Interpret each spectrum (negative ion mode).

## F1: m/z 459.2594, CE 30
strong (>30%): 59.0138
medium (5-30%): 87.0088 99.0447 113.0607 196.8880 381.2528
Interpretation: Best ion formula, uncertain: C23H39O9-. (p = 0.58) The spectrum may be mixed. Retention time: 678 s.
Fragment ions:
  113.0607 C6H9O2-
  99.0447 C5H7O2-
  87.0088 C3H3O3-
  59.0138 C2H3O2-

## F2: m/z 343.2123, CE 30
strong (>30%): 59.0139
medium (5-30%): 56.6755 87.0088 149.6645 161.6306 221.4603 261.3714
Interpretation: Ion formula C18H31O6-; adduct and structure open. (p = 0.98) The spectrum may be mixed. Retention time: 678 s.
Fragment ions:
  87.0088 C3H3O3-
  59.0139 C2H3O2-

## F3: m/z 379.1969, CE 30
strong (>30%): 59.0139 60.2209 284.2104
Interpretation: Best ion formula, uncertain: C17H31O9-. A better scan would help confirm this. Some main peaks are unassigned, so the spectrum may be mixed. The spectrum may be mixed. Retention time: 678 s.

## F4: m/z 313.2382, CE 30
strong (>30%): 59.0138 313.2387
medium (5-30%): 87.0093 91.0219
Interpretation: Best ion formula, uncertain: C18H33O4-. (p = 0.57) The spectrum may be mixed. Retention time: 678 s.
Fragment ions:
  313.2387 C18H33O4- (precursor)
  87.0093 C3H3O3-
  59.0138 C2H3O2-

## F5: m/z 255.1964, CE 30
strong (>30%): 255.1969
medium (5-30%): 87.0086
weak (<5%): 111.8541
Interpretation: Ion formula C15H27O3-; adduct and structure open. A better scan would help confirm this. (p = 0.94) The spectrum may be mixed. Retention time: 679 s.
Fragment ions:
  255.1969 C15H27O3- (precursor)
  87.0086 C3H3O3-

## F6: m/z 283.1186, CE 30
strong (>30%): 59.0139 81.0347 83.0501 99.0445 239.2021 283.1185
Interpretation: Ion formula C14H19O6-; adduct and structure open. A better scan would help confirm this. (p = 0.95) The spectrum may be mixed. Retention time: 679 s.
Fragment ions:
  283.1185 C14H19O6- (precursor)
  99.0445 C5H7O2-
  83.0501 C5H7O-
  81.0347 C5H5O-
  59.0139 C2H3O2-

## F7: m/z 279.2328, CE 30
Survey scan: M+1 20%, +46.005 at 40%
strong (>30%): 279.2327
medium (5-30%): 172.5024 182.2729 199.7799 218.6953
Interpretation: Best ion formula, uncertain: C18H31O2-. A better scan would help confirm this. Retention time: 679 s.

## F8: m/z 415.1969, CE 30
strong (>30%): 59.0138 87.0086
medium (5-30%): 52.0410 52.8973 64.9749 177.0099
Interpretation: Ion formula C20H31O9-; adduct and structure open. A better scan would help confirm this. (p = 0.96) The spectrum may be mixed. Retention time: 679 s.
Fragment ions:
  87.0086 C3H3O3-
  59.0138 C2H3O2-

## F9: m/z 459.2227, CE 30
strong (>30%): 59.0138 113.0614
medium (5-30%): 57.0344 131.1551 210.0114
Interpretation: Best ion formula, uncertain: C22H35O10-. A better scan would help confirm this. (p = 0.74) The spectrum may be mixed. Retention time: 679 s.
Fragment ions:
  113.0614 C6H9O2-
  59.0138 C2H3O2-
  57.0344 C3H5O-

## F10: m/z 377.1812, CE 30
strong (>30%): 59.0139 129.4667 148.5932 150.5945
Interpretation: Ion formula C17H29O9-; adduct and structure open. A better scan would help confirm this. Some main peaks are unassigned, so the spectrum may be mixed. The spectrum may be mixed. Retention time: 679 s.

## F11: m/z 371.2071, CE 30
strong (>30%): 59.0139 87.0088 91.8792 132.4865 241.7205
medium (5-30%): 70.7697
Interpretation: Ion formula C19H31O7-; adduct and structure open. (p = 0.94) The spectrum may be mixed. Retention time: 679 s.
Fragment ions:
  87.0088 C3H3O3-
  59.0139 C2H3O2-

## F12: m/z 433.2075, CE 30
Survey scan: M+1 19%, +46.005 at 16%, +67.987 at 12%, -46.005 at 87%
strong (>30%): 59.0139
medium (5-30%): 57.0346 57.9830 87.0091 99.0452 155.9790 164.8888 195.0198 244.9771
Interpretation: Ion formula C20H33O10-; adduct and structure open. A better scan would help confirm this. (p = 0.96). Retention time: 680 s.
Fragment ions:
  99.0452 C5H7O2-
  87.0091 C3H3O3-
  59.0139 C2H3O2-
  57.0346 C3H5O-

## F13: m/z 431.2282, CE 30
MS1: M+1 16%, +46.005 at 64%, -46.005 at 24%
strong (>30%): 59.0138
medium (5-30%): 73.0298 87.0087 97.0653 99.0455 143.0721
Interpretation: Best ion formula, uncertain: C21H35O9-. (p = 0.85). Retention time: 680 s.
Fragment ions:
  143.0721 C7H11O3-
  99.0455 C5H7O2-
  97.0653 C6H9O-
  87.0087 C3H3O3-
  73.0298 C3H5O2-
  59.0138 C2H3O2-

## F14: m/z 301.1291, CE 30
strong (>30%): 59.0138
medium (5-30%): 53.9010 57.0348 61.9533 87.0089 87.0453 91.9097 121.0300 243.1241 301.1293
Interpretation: Best ion formula, uncertain: C14H21O7-. (p = 0.57) The spectrum may be mixed. Retention time: 680 s.
Fragment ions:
  301.1293 C14H21O7- (precursor)
  243.1241 C12H19O5- (loss of C2H2O2)
  121.0300 C7H5O2-
  87.0453 C4H7O2-
  87.0089 C3H3O3-
  59.0138 C2H3O2-
  57.0348 C3H5O-

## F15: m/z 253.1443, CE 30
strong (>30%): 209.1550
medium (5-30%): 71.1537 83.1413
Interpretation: Likely formula C14H22O4 ([M-H]-, ion C14H21O4-). A better scan would help confirm this. (p = 0.75) The spectrum may be mixed. Retention time: 680 s.
Candidates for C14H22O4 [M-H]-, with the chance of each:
  C=C1C(=O)OC(CCCCCCCC)C1C(=O)O 0.23
  4-methyl-2-octyl-5-oxo-2H-furan-3-carboxylic acid, CCCCCCCCC1OC(=O)C(C)=C1C(=O)O 0.04
  not listed 0.73
Fragment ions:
  209.1550 C13H21O2- (loss of CO2)

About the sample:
Source: Caenorhabditis elegans
Acquired on: Thermo Orbitrap ID-X Tribrid
Genotype: osm-8(dr170) mutant
Medium: NGM plates with OP50, 51 mM NaCl
Time: day 1 adult
Material: whole worms (day 1 adults)
Method: negative mode lipidomics, C18
Sample metadata: sample source: C.Elegans tissue
Project: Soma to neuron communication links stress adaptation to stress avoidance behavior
